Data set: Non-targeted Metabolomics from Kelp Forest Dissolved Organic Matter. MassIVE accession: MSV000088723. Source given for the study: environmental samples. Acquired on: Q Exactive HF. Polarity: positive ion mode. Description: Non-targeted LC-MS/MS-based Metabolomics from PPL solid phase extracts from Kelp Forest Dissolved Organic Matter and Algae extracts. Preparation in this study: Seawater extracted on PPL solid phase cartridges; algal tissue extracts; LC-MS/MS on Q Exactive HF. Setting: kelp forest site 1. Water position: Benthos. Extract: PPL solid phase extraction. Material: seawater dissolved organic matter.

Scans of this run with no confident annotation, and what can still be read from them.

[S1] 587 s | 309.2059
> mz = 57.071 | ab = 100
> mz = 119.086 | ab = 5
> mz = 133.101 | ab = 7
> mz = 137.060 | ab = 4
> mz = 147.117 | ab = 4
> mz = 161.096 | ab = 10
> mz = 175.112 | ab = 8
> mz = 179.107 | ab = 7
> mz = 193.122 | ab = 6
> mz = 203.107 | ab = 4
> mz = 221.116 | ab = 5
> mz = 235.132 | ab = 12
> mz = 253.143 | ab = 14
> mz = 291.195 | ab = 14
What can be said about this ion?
C18H29O4+; most likely C18H28O4 as [M+H]+. No structure assigned. (p = 0.81).
Peak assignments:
  291.195 = C18H27O3+
  253.143 = C14H21O4+
  193.122 = C12H17O2+
  179.107 = C11H15O2+
  175.112 = C12H15O+
  161.096 = C11H13O+
  133.101 = C10H13+
  119.086 = C9H11+
  57.071 = C4H9+

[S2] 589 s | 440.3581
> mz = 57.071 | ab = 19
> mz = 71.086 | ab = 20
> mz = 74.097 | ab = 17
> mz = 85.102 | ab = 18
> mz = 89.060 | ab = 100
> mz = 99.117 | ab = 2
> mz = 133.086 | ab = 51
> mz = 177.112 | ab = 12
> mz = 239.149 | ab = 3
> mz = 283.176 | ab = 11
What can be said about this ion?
[M+NH4]+ of C22H46O7; a weak lead is CCCCCCCCCCOCCOCCOCCOCCOCCOCCO or something close to it. Class: Organooxygen compounds. (p = 0.63).
Ranked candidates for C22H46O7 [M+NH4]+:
  CCCCCCCCCCOCCOCCOCCOCCOCCOCCO: 63%
  CC(C)CCCCCCCOCCOCCOCCOCCOCCOCCO: 6%
  other: 31%
Peak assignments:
  283.176 = C12H27O7+
  177.112 = C8H17O4+
  133.086 = C6H13O3+
  89.060 = C4H9O2+
  85.102 = C6H13+
  71.086 = C5H11+
  57.071 = C4H9+

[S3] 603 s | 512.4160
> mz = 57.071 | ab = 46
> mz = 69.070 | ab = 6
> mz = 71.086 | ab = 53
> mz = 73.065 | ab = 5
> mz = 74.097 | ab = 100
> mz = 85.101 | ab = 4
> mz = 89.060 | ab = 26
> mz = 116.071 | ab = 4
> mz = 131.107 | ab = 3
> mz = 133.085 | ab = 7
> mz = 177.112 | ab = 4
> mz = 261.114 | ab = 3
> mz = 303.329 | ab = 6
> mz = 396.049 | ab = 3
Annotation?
Ion formula probably C26H58NO8+. Class: Organooxygen compounds. (p = 0.89).
Peak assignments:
  177.112 = C8H17O4+
  133.085 = C6H13O3+
  89.060 = C4H9O2+
  73.065 = C4H9O+
  71.086 = C5H11+
  69.070 = C5H9+
  57.071 = C4H9+

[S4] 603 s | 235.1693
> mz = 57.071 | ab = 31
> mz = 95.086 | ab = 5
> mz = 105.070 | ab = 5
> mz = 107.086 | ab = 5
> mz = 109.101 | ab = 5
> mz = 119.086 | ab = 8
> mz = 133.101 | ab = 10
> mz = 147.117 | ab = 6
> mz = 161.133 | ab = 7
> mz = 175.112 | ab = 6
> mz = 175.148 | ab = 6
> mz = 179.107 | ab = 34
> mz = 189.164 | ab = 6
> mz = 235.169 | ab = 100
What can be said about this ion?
C15H23O2+; most likely C15H22O2 as [M+H]+. No structure assigned. (p = 0.71).
Peak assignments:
  235.169 = precursor
  189.164 = C14H21+
  179.107 = C11H15O2+
  175.148 = C13H19+
  175.112 = C12H15O+
  161.133 = C12H17+
  147.117 = C11H15+
  133.101 = C10H13+
  119.086 = C9H11+
  109.101 = C8H13+
  107.086 = C8H11+
  105.070 = C8H9+
  95.086 = C7H11+
  57.071 = C4H9+

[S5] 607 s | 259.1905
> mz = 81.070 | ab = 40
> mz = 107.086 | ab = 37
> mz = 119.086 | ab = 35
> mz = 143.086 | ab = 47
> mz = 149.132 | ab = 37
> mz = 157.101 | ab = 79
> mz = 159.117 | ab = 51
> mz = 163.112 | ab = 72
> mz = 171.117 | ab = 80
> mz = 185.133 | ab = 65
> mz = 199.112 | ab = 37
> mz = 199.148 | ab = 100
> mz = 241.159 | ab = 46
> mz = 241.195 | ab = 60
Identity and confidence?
Ion formula probably C14H27O4+. (p = 0.59).
Ranked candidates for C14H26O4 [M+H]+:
  12-acetyloxydodecanoic acid, CC(=O)OCCCCCCCCCCCC(=O)O: 7%
  Tetradecanedioic acid, O=C(O)CCCCCCCCCCCCC(=O)O: 4%
  CCCCCCCCCC(CC(=O)O)OC(C)=O (in silico): 3%
  other: 86%
Peak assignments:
  171.117 = C13H15+
  163.112 = C11H15O+
  159.117 = C12H15+
  157.101 = C12H13+
  149.132 = C11H17+
  143.086 = C11H11+
  119.086 = C9H11+
  107.086 = C8H11+
  81.070 = C6H9+

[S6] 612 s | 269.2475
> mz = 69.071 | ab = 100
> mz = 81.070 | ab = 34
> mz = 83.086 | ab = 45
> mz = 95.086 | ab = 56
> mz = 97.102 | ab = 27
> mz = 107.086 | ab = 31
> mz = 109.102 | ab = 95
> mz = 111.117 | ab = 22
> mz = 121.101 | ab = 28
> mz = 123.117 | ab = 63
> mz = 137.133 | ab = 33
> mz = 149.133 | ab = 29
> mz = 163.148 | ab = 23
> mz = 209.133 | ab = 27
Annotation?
C17H33O2+; most likely C17H32O2 as [M+H]+. No structure assigned. (p = 0.83).
Ranked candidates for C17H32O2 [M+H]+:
  CC(O)CC1C(C)(O)CCC2C(C)(C)CCCC21C: 16%
  other: 84%
Peak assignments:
  137.133 = C10H17+
  123.117 = C9H15+
  121.101 = C9H13+
  111.117 = C8H15+
  109.102 = C8H13+
  107.086 = C8H11+
  97.102 = C7H13+
  95.086 = C7H11+
  83.086 = C6H11+
  81.070 = C6H9+
  69.071 = C5H9+

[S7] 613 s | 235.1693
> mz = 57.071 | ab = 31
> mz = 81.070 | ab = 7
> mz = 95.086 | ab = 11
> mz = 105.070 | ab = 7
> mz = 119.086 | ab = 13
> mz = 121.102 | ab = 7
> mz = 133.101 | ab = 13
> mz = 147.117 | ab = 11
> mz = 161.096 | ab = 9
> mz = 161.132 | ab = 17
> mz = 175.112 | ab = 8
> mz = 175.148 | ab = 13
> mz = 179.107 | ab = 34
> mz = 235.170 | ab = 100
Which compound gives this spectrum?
C15H23O2+; most likely C15H22O2 as [M+H]+. No structure assigned. (p = 0.71).
Peak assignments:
  235.170 = precursor
  179.107 = C11H15O2+
  175.148 = C13H19+
  175.112 = C12H15O+
  161.132 = C12H17+
  161.096 = C11H13O+
  147.117 = C11H15+
  133.101 = C10H13+
  121.102 = C9H13+
  119.086 = C9H11+
  105.070 = C8H9+
  95.086 = C7H11+
  81.070 = C6H9+
  57.071 = C4H9+

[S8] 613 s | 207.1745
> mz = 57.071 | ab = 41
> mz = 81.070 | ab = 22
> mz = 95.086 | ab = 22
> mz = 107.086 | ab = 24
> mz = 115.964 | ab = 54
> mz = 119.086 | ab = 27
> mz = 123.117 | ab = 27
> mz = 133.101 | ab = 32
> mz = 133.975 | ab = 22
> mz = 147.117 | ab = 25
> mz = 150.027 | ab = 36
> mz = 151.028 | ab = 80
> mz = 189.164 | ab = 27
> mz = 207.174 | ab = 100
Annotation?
Ion formula C14H23O+; adduct and structure open. (p = 1.00).
Ranked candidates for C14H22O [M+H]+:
  CC(=O)C(C)=CC1C(C)=CCCC1(C)C: 13%
  C=C1CCC(=O)CCCC2C1CC2(C)C: 6%
  CC1=CC2(C=CC(C)O2)C(C(C)C)CC1: 6%
  CC(C)=CCCC1=CCC(C=O)C(C)C1: 3%
  other: 72%
Peak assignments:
  207.174 = precursor
  189.164 = C14H21+
  147.117 = C11H15+
  133.101 = C10H13+
  123.117 = C9H15+
  119.086 = C9H11+
  107.086 = C8H11+
  95.086 = C7H11+
  81.070 = C6H9+
  57.071 = C4H9+

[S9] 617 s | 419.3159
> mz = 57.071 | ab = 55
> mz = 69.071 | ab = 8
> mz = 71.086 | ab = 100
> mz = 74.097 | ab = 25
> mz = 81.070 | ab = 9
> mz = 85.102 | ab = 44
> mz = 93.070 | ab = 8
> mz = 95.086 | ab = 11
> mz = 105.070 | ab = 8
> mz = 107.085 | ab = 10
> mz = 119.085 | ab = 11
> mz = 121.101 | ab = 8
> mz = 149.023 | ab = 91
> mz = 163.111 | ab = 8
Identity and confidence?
[M+H]+ of C26H42O4; a weak lead is Diisononyl phthalate, CC(C)CCCCCCOC(=O)c1ccccc1C(=O)OCCCCCCC(C)C or something close to it. Class: Benzene and substituted derivatives. (p = 0.60).
Ranked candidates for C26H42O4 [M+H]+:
  Diisononyl phthalate, CC(C)CCCCCCOC(=O)c1ccccc1C(=O)OCCCCCCC(C)C: 60%
  Bis(3,5,5-trimethylhexyl) phthalate, CC(CCOC(=O)c1ccccc1C(=O)OCCC(C)CC(C)(C)C)CC(C)(C)C: 4%
  other: 36%
Peak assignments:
  149.023 = C8H5O3+
  121.101 = C9H13+
  119.085 = C9H11+
  107.085 = C8H11+
  105.070 = C8H9+
  95.086 = C7H11+
  93.070 = C7H9+
  85.102 = C6H13+
  81.070 = C6H9+
  71.086 = C5H11+
  69.071 = C5H9+
  57.071 = C4H9+

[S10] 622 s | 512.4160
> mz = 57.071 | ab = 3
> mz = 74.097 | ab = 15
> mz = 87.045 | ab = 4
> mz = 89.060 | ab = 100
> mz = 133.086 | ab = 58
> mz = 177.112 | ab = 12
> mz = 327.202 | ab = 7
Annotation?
[M+NH4]+ of C26H54O8; a weak lead is Dodecylheptaglycol, CCCCCCCCCCCCOCCOCCOCCOCCOCCOCCOCCO or something close to it. Class: Organooxygen compounds. (p = 0.57).
Ranked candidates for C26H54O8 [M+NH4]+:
  Dodecylheptaglycol, CCCCCCCCCCCCOCCOCCOCCOCCOCCOCCOCCO: 57%
  other: 43%
Peak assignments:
  327.202 = C14H31O8+
  177.112 = C8H17O4+
  133.086 = C6H13O3+
  89.060 = C4H9O2+

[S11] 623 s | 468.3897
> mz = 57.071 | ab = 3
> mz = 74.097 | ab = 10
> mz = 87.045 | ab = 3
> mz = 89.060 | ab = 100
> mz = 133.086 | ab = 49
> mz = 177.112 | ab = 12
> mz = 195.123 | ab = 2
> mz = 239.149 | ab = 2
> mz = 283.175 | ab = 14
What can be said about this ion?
C24H54NO7+; most likely C24H50O7 as [M+NH4]+. No structure assigned. (p = 0.83).
Ranked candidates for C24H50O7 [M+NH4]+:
  Hexaethylene glycol monododecyl ether, CCCCCCCCCCCCOCCOCCOCCOCCOCCOCCO: 38%
  CCCCCCCCCCC(C)OCCOCCOCCOCCOCCOCCO (in silico): 5%
  other: 57%
Peak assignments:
  283.175 = C12H27O7+

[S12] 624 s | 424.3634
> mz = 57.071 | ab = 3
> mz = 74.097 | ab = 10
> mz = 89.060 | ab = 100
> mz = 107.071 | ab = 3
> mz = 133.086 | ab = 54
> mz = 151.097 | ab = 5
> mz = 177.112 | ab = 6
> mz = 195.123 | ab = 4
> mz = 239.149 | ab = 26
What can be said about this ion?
[M+NH4]+ of C22H46O6; probably Laureth-5, CCCCCCCCCCCCOCCOCCOCCOCCOCCO or a near isomer. Class: Organooxygen compounds. (p = 0.77).
Ranked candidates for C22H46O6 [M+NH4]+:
  Laureth-5, CCCCCCCCCCCCOCCOCCOCCOCCOCCO: 48%
  CCCCCCCCCCC(C)OCCOCCOCCOCCOCCO: 17%
  CCCCCCCCCC(CC)OCCOCCOCCOCCOCCO: 9%
  CCCCCCCC(CCCC)OCCOCCOCCOCCOCCO: 4%
  other: 22%
Peak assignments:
  239.149 = C10H23O6+
  195.123 = C8H19O5+
  151.097 = C6H15O4+

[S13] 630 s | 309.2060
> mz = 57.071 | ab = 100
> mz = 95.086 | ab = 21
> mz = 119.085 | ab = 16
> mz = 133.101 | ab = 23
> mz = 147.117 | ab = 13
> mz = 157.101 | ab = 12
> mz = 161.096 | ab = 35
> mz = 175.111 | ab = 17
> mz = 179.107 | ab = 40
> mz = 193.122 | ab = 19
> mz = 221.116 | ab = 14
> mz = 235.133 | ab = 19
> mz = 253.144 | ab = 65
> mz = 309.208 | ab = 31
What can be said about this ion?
C18H29O4+; most likely C18H28O4 as [M+H]+. No structure assigned. (p = 0.79).
Peak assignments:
  309.208 = precursor
  253.144 = C14H21O4+
  235.133 = C14H19O3+
  193.122 = C12H17O2+
  179.107 = C11H15O2+
  175.111 = C12H15O+
  161.096 = C11H13O+
  157.101 = C12H13+
  147.117 = C11H15+
  133.101 = C10H13+
  119.085 = C9H11+
  95.086 = C7H11+
  57.071 = C4H9+

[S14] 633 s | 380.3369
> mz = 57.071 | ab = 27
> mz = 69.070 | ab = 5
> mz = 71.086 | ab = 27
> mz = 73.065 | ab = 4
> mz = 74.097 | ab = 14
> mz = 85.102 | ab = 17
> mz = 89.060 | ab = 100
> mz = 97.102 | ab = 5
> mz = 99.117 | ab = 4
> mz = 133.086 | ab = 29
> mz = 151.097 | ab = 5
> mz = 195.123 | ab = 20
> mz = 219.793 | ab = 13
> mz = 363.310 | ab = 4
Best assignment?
[M+NH4]+ of C20H42O5; probably 3,6,9,12-Tetraoxatetracosan-1-ol, CCCCCCCCCCCCOCCOCCOCCOCCO or a near isomer. (p = 0.80).
Ranked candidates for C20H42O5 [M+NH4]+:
  3,6,9,12-Tetraoxatetracosan-1-ol, CCCCCCCCCCCCOCCOCCOCCOCCO: 80%
  2-[2-[2-[2-(5-methylundecoxy)ethoxy]ethoxy]ethoxy]ethanol, CCCCCCC(C)CCCCOCCOCCOCCOCCO: 5%
  other: 15%
Peak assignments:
  195.123 = C8H19O5+
  151.097 = C6H15O4+
  99.117 = C7H15+
  97.102 = C7H13+
  85.102 = C6H13+
  73.065 = C4H9O+
  71.086 = C5H11+
  69.070 = C5H9+
  57.071 = C4H9+

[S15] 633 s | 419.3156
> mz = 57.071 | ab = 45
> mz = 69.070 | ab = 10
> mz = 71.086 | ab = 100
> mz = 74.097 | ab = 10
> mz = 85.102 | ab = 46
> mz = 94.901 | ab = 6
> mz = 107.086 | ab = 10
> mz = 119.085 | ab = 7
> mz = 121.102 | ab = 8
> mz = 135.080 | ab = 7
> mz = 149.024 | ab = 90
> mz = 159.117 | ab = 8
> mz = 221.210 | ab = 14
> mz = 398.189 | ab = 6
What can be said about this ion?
C26H43O4+; most likely C26H42O4 as [M+H]+. No structure assigned. Class: Benzene and substituted derivatives. (p = 0.95).
Ranked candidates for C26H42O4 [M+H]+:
  Diisononyl phthalate, CC(C)CCCCCCOC(=O)c1ccccc1C(=O)OCCCCCCC(C)C: 30%
  Bis(3,5,5-trimethylhexyl) phthalate, CC(CCOC(=O)c1ccccc1C(=O)OCCC(C)CC(C)(C)C)CC(C)(C)C: 5%
  bis(2,4-dimethylheptyl) benzene-1,2-dicarboxylate, CCCC(C)CC(C)COC(=O)c1ccccc1C(=O)OCC(C)CC(C)CCC: 3%
  other: 62%
Peak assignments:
  159.117 = C12H15+
  149.024 = C8H5O3+
  135.080 = C9H11O+
  121.102 = C9H13+
  119.085 = C9H11+
  107.086 = C8H11+
  85.102 = C6H13+
  71.086 = C5H11+
  69.070 = C5H9+
  57.071 = C4H9+

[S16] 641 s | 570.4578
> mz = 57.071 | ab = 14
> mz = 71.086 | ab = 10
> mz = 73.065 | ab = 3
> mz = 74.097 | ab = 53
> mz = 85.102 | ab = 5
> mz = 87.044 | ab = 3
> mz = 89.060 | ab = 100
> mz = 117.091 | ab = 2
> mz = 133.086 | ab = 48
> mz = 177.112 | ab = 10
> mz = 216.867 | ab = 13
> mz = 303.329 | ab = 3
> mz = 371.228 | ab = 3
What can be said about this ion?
Ion formula probably C29H64NO9+. Class: Organooxygen compounds. (p = 0.83).
Peak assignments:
  177.112 = C8H17O4+
  133.086 = C6H13O3+
  89.060 = C4H9O2+
  85.102 = C6H13+
  71.086 = C5H11+
  57.071 = C4H9+

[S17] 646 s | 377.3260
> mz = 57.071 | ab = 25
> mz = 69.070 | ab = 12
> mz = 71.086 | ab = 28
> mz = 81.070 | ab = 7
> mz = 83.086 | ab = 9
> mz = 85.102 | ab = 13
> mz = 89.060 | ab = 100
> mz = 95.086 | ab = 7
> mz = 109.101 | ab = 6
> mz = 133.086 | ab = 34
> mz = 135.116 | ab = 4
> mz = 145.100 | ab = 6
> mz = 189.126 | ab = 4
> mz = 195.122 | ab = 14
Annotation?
[M+H]+ of C21H44O5; a weak lead is 2-[2-[2-(2-tridecoxyethoxy)ethoxy]ethoxy]ethanol, CCCCCCCCCCCCCOCCOCCOCCOCCO or something close to it. Class: Organooxygen compounds. (p = 0.56).
Ranked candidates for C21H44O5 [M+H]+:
  2-[2-[2-(2-tridecoxyethoxy)ethoxy]ethoxy]ethanol, CCCCCCCCCCCCCOCCOCCOCCOCCO: 56%
  other: 44%
Peak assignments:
  195.122 = C8H19O5+
  135.116 = C10H15+
  109.101 = C8H13+
  95.086 = C7H11+
  85.102 = C6H13+
  83.086 = C6H11+
  81.070 = C6H9+
  71.086 = C5H11+
  69.070 = C5H9+
  57.071 = C4H9+

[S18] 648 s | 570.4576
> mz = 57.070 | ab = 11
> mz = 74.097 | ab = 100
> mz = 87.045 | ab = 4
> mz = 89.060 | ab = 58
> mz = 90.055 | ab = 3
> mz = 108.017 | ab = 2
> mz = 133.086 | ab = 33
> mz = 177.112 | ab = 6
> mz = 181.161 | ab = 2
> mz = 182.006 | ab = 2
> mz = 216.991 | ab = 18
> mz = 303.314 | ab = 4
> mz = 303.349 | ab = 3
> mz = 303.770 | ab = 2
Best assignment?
Ion formula probably C29H64NO9+. Class: Organooxygen compounds. (p = 0.83).
Peak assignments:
  177.112 = C8H17O4+
  133.086 = C6H13O3+
  89.060 = C4H9O2+
  87.045 = C4H7O2+
  57.070 = C4H9+

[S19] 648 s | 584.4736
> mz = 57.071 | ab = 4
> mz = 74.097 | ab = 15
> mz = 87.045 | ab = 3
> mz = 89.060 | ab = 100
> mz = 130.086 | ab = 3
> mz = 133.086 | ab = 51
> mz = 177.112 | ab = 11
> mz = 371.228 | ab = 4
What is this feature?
[M+NH4]+ of C30H62O9; a weak lead is CCCCCCCCCCCCCCOCCOCCOCCOCCOCCOCCOCCOCCO or something close to it. Class: Organooxygen compounds. (p = 0.59).
Ranked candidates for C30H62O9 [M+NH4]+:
  CCCCCCCCCCCCCCOCCOCCOCCOCCOCCOCCOCCOCCO: 59%
  other: 41%
Peak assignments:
  177.112 = C8H17O4+
  133.086 = C6H13O3+
  89.060 = C4H9O2+

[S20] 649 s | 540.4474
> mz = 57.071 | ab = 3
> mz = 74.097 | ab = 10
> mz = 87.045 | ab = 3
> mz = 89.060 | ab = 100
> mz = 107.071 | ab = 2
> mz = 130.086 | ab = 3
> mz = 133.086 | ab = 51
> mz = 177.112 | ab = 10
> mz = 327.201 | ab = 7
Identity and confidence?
[M+NH4]+ of C28H58O8; a weak lead is CCCCCCCCCCCCCCOCCOCCOCCOCCOCCOCCOCCO or something close to it. Class: Organooxygen compounds. (p = 0.60).
Ranked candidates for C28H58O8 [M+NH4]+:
  CCCCCCCCCCCCCCOCCOCCOCCOCCOCCOCCOCCO: 60%
  other: 40%
Peak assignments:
  327.201 = C14H31O8+

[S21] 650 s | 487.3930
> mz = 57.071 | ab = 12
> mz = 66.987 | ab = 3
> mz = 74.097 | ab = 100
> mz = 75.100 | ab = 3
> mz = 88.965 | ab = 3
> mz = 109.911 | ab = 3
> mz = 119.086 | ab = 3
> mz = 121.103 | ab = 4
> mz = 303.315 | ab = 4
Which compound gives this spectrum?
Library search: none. Tentative formulas, best first: C27H55N2O3S+ (45% of fragment height). Low-mass fragments fit 74.097 C4H12N+.

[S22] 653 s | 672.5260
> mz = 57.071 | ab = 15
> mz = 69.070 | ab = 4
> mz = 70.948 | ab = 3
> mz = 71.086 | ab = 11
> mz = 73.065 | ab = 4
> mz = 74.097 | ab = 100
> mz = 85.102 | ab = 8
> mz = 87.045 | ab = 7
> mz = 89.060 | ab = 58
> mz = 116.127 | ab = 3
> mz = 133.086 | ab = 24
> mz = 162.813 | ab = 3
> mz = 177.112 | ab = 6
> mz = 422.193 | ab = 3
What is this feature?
Ion formula probably C34H74NO11+. Class: Organooxygen compounds. (p = 0.87).
Peak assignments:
  177.112 = C8H17O4+
  133.086 = C6H13O3+
  89.060 = C4H9O2+
  87.045 = C4H7O2+
  85.102 = C6H13+
  73.065 = C4H9O+
  71.086 = C5H11+
  69.070 = C5H9+
  57.071 = C4H9+

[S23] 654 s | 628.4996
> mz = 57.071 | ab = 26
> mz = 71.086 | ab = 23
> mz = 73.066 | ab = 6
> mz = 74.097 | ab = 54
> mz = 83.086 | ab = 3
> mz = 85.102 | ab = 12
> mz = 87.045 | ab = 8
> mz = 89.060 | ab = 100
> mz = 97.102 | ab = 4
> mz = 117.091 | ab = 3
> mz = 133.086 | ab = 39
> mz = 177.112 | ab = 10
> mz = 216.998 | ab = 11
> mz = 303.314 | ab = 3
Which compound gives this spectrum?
Ion formula probably C32H70NO10+. Class: Organooxygen compounds. (p = 0.88).
Peak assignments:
  177.112 = C8H17O4+
  133.086 = C6H13O3+
  89.060 = C4H9O2+
  87.045 = C4H7O2+
  85.102 = C6H13+
  73.066 = C4H9O+
  71.086 = C5H11+
  57.071 = C4H9+

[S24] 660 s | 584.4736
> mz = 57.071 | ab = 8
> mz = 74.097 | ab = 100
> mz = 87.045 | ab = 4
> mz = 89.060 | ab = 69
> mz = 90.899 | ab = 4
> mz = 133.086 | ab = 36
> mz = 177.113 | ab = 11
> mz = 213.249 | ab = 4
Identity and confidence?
Ion formula probably C30H66NO9+. This scan alone may not settle the call. (p = 0.78).
Peak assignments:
  177.113 = C8H17O4+
  133.086 = C6H13O3+
  89.060 = C4H9O2+
  57.071 = C4H9+

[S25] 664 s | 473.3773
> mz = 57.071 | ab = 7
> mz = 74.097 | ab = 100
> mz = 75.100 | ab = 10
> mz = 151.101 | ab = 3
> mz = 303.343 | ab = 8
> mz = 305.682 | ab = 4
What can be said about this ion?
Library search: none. Tentative formulas, best first: C26H53N2O3S+ (45% of fragment height). Low-mass fragments fit 74.097 C4H12N+.

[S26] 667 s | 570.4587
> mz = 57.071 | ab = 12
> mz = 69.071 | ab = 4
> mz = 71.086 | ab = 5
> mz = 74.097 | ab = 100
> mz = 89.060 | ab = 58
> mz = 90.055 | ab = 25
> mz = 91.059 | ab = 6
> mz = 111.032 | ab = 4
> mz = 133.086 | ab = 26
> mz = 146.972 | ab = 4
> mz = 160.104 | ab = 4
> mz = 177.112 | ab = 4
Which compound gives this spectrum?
Ion formula probably C29H64NO9+. Class: Organooxygen compounds. (p = 0.83).
Peak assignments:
  177.112 = C8H17O4+
  133.086 = C6H13O3+
  89.060 = C4H9O2+
  71.086 = C5H11+
  69.071 = C5H9+
  57.071 = C4H9+

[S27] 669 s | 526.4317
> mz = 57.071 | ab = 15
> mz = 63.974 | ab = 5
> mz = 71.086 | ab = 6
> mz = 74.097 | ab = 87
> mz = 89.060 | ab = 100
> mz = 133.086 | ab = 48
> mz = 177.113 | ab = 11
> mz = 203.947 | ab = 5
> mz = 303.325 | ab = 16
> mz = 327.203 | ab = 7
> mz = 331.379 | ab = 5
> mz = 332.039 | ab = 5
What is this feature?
Ion formula probably C27H60NO8+. Class: Organooxygen compounds. (p = 0.62).
Peak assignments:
  71.086 = C5H11+
  57.071 = C4H9+

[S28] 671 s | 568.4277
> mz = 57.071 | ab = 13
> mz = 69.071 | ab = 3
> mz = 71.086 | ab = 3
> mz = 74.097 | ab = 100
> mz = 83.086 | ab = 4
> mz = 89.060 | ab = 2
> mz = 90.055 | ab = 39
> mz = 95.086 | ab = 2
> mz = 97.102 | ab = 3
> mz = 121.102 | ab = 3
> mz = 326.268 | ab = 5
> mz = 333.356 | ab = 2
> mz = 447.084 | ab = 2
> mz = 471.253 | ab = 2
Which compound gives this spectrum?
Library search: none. Tentative formulas, best first: C36H59NO2P+ (62% of fragment height). Low-mass fragments fit 90.055 C3H8NO2+, 74.097 C4H12N+.

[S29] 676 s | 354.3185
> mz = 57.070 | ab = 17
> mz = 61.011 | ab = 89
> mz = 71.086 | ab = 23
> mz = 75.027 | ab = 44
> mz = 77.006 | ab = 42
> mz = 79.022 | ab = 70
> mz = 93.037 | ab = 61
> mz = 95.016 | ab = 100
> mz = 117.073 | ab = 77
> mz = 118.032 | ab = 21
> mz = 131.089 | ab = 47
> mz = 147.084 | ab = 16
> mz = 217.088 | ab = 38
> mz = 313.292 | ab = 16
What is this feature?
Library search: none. No confident formula. Low-mass fragments fit 71.086 C5H11+, 57.070 C4H9+.
